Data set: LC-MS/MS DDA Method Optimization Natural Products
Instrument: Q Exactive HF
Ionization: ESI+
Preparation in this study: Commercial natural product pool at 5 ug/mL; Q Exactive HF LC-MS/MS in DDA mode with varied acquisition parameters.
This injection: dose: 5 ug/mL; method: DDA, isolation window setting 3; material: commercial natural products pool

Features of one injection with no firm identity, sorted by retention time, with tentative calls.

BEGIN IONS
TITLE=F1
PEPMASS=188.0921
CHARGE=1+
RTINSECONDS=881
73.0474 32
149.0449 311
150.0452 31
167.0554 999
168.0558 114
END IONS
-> Likely siloxane background ion.

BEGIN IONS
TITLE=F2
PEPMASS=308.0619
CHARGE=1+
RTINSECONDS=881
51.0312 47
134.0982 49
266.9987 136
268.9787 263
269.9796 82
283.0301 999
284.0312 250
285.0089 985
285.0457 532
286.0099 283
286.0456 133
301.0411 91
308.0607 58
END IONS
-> Likely metal adduct ion.

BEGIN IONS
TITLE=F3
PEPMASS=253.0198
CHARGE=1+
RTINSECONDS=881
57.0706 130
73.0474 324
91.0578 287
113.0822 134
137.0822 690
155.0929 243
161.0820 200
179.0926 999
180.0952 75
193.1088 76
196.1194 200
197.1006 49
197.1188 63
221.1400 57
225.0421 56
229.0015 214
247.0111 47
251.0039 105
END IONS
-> Reads as iron adduct ion (FeC7H17O4S+). A better scan would help confirm this.

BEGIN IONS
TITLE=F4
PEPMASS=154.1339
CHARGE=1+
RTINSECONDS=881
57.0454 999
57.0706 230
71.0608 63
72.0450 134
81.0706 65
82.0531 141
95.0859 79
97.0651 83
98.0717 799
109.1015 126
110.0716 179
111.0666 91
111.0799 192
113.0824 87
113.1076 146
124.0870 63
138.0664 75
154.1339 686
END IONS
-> Ion C8H16N3+, likely [M+H]+ of C8H15N3; structure open.
Annotated peaks: 57.0454: C2H5N2+; 57.0706: C4H9+; 71.0608: C3H7N2+; 81.0706: C6H9+; 95.0859: C7H11+; 98.0717: C4H8N3+; 110.0716: C5H8N3+; 113.1076: C6H13N2+; 124.0870: C6H10N3+; 154.1339: C8H16N3+ (precursor)

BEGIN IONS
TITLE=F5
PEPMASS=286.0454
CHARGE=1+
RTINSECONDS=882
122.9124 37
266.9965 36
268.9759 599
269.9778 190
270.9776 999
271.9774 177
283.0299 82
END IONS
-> Likely inorganic or metal-containing ion.

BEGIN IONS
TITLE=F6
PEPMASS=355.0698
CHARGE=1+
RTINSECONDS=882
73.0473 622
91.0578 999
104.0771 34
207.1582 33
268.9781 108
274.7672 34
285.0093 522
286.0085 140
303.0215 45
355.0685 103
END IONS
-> Likely siloxane background ion.

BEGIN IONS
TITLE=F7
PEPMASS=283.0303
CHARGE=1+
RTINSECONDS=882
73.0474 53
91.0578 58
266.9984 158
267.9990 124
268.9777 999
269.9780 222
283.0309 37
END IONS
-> Likely inorganic or metal-containing ion.

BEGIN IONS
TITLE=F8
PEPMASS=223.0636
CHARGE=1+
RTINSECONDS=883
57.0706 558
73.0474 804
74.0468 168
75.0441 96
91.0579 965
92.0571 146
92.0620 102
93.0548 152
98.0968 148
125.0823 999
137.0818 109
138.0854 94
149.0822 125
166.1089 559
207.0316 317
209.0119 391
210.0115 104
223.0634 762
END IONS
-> Likely siloxane background ion. A better scan would help confirm this.
